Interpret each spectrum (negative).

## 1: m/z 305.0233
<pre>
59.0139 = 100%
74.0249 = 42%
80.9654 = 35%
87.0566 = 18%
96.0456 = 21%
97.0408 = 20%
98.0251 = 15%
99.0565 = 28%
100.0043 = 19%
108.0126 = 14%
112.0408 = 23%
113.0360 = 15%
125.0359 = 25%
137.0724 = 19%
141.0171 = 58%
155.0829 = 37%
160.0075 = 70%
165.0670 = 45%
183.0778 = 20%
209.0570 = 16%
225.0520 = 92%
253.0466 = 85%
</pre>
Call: Likely salt cluster ion: C8H12O8Na3-. A better scan would help confirm this. Estimated probability 0.95. The spectrum may be mixed. RT 379 s. Energy setting: 77.

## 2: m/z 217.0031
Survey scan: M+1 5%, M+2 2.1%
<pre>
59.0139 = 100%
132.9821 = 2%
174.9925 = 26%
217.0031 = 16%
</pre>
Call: Neutral losses: C2H2O to 174.9925. Fragments with one fitting formula: 59.0139 C2H3O2-. Ranked ion formulas (unconfirmed): C4H11O6P2-, score 0.23. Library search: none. RT 380 s. Energy setting: 77.

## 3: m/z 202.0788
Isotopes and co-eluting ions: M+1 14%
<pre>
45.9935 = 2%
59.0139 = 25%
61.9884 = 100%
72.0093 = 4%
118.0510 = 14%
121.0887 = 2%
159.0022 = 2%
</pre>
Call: No confident formula. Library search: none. RT 382 s. Energy setting: 77.

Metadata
Source: Mus musculus
Acquired on: Thermo orbitrap exploris 240
Preparation in this study: Cells extracted with cold methanol containing D8-Phe, chloroform/water partition, 10-kDa filtration of aqueous phase; HILIC (BEH Amide) Vanquish coupled to Orbitrap Exploris 240, negative mode.
Genotype: control (empty vector)
Material: differentiated brown adipocytes
Treatment: 13C-labelled BCAA (Leu, Ile, Val) tracer
Time: 2 h
Sample: Cell
Title: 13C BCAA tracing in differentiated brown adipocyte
